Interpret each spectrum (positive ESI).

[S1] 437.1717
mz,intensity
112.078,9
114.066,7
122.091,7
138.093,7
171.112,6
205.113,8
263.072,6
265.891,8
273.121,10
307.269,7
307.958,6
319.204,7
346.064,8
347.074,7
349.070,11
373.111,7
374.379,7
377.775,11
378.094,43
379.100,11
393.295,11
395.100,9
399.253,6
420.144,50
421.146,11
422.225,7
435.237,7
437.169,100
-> Best ion formula, uncertain: C24H25N2O6+. This scan alone may not settle the call. Observed at 191 s.

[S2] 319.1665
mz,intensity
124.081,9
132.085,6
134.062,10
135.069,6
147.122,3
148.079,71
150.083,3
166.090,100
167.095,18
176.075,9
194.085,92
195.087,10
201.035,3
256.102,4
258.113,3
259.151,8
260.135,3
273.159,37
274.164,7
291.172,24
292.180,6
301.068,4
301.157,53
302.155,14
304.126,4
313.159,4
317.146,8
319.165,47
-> Composition C17H23N2O4+; not identified further. This scan alone may not settle the call. Some main peaks are unassigned, so the spectrum may be mixed. Observed at 192 s.

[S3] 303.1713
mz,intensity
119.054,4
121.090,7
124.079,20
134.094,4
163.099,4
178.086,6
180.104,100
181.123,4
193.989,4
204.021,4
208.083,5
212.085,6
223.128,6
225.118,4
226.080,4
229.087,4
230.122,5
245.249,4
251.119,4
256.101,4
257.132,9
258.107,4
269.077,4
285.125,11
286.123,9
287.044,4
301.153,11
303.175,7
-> Best ion formula, uncertain: C17H23N2O3+. Some main peaks are unassigned, so the spectrum may be mixed. Observed at 196 s.

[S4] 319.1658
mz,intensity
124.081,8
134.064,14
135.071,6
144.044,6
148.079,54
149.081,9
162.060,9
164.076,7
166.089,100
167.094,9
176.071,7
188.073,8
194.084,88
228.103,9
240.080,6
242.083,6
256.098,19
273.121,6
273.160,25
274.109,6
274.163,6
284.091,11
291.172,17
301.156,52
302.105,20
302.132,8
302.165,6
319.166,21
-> Best ion formula, uncertain: C17H23N2O4+. This scan alone may not settle the call. Some main peaks are unassigned, so the spectrum may be mixed. Observed at 198 s.

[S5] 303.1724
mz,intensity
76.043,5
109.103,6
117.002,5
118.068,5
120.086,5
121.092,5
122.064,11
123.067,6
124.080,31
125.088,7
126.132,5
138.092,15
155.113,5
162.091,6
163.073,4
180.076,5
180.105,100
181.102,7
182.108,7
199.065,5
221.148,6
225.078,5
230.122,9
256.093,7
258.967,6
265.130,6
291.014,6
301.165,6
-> Composition C17H23N2O3+; not identified further. This scan alone may not settle the call. Some main peaks are unassigned, so the spectrum may be mixed. Observed at 193 s.

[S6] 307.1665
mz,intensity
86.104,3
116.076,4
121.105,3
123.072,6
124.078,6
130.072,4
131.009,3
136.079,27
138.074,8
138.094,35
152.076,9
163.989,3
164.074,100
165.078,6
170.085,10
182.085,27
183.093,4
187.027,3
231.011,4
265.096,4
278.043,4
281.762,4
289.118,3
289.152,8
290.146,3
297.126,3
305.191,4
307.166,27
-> Best ion formula, uncertain: C16H23N2O4+. This scan alone may not settle the call. Some main peaks are unassigned, so the spectrum may be mixed. Observed at 165 s.

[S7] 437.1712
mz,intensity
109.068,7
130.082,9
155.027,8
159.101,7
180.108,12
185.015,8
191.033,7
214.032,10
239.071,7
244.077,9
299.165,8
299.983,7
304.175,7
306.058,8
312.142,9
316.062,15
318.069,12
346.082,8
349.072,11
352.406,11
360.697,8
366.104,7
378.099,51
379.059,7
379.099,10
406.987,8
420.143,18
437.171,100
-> Best ion formula, uncertain: C24H25N2O6+. This scan alone may not settle the call. Observed at 190 s.

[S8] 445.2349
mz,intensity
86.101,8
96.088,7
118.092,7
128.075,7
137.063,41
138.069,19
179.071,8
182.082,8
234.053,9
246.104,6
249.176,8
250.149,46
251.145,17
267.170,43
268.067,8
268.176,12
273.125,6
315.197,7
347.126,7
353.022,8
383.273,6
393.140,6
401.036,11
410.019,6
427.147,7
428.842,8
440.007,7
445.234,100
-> Best ion formula, uncertain: C24H33N2O6+. This scan alone may not settle the call. Observed at 188 s.

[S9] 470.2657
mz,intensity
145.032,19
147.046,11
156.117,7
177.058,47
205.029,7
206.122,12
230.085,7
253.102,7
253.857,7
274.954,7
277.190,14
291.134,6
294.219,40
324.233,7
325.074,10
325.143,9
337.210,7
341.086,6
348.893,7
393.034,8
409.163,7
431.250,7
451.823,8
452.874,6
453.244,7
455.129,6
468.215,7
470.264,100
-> Best ion formula, uncertain: C26H36N3O5+. Observed at 164 s.

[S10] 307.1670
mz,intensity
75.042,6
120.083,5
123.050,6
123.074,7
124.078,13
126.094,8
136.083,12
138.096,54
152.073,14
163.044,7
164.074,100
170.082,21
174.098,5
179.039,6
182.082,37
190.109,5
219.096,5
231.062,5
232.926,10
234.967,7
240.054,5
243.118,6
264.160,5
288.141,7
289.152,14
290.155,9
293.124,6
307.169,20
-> Best ion formula, uncertain: C16H23N2O4+. This scan alone may not settle the call. Some main peaks are unassigned, so the spectrum may be mixed. Observed at 166 s.

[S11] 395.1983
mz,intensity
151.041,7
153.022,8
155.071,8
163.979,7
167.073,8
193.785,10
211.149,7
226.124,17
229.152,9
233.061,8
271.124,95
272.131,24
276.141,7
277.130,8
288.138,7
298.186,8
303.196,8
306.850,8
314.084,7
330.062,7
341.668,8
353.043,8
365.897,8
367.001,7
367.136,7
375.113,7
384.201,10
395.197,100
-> Best ion formula, uncertain: C23H27N2O4+. This scan alone may not settle the call. Observed at 176 s.

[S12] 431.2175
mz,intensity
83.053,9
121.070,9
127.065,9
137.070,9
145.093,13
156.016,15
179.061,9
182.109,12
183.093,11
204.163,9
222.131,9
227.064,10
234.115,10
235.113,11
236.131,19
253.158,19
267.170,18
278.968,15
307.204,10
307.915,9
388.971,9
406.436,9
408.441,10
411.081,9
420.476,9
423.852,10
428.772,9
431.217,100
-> Best ion formula, uncertain: C23H31N2O6+. This scan alone may not settle the call. Observed at 169 s.

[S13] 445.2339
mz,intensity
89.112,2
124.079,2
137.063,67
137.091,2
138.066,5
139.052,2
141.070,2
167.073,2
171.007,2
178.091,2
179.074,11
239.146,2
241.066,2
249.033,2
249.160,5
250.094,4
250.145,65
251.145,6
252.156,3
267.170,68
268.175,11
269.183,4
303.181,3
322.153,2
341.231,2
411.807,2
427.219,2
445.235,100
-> Tentatively JBIR-94, COc1cc(CCC(=O)NCCCCNC(=O)CCc2ccc(O)c(OC)c2)ccc1O (C24H32N2O6, [M+H]+). Likely class: Phenols. Observed at 186 s.
Peak formulas, by exact mass: 249.160 = C14H21N2O2+; 250.145 = C14H20NO3+; 251.145 = C18H19O+; 267.170 = C14H23N2O3+; 303.181 = C15H27O6+; 445.235 = C24H33N2O6+ precursor
Chance of each structure for C24H32N2O6 [M+H]+: JBIR-94, COc1cc(CCC(=O)NCCCCNC(=O)CCc2ccc(O)c(OC)c2)ccc1O (65%); other (35%)

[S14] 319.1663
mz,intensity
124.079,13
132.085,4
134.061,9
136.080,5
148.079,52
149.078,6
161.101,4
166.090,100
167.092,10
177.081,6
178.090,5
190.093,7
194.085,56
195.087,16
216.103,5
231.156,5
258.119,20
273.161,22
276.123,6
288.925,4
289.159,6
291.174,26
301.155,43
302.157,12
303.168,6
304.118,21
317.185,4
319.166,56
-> Composition C17H23N2O4+; not identified further. This scan alone may not settle the call. Some main peaks are unassigned, so the spectrum may be mixed. Observed at 193 s.

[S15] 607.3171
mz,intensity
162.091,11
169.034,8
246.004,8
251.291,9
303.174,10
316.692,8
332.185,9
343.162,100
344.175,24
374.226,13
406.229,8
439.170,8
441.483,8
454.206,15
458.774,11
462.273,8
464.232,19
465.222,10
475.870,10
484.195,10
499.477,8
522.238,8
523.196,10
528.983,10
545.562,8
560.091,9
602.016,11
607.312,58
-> Best ion formula, uncertain: C33H43N4O7+. This scan alone may not settle the call. Observed at 194 s.
Peak formulas, by exact mass: 162.091 = C10H12NO+; 169.034 = C4H9O7+; 303.174 = C22H23O+; 332.185 = C19H26NO4+; 343.162 = C14H23N4O6+; 344.175 = C22H22N3O+; 374.226 = C17H32N3O6+; 462.273 = C28H36N3O3+; 464.232 = C30H30N3O2+; 522.238 = C32H32N3O4+; 607.312 = C33H43N4O7+ precursor

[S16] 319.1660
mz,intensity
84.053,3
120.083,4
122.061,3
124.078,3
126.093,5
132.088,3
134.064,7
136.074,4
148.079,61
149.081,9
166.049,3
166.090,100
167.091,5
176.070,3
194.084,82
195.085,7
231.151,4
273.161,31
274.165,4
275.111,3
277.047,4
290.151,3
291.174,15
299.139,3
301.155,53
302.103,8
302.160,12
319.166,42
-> Composition C17H23N2O4+; not identified further. This scan alone may not settle the call. Some main peaks are unassigned, so the spectrum may be mixed. Observed at 199 s.

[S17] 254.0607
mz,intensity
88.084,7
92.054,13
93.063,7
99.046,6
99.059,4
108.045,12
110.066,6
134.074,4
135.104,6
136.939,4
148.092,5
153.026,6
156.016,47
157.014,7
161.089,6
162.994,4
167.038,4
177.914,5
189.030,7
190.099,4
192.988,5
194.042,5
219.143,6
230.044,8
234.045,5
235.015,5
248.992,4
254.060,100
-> Ion C10H12N3O3S+, likely [M+H]+ of C10H11N3O3S; structure open. Observed at 160 s.

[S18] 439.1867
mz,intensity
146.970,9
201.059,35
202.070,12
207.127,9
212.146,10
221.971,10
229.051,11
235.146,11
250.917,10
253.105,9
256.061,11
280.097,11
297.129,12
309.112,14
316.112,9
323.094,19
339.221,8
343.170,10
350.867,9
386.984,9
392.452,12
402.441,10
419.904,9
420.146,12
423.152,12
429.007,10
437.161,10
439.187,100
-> Best ion formula, uncertain: C24H27N2O6+. This scan alone may not settle the call. Observed at 164 s.

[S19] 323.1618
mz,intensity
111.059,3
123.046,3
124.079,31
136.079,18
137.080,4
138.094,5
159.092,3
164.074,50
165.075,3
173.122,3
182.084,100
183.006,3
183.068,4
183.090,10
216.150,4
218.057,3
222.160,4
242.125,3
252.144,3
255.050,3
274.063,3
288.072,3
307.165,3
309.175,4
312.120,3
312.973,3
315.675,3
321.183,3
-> Best ion formula, uncertain: C16H23N2O5+. This scan alone may not settle the call. Some main peaks are unassigned, so the spectrum may be mixed. Observed at 157 s.

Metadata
Species: Homo sapiens
MS platform: impact
Extract: ethanol-water (9:1)
Time: day 2
Material: feces
Clinical group: healthy
Method: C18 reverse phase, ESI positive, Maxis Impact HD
Study: Malawi Legume Study
Tags: Stool, metabolomics
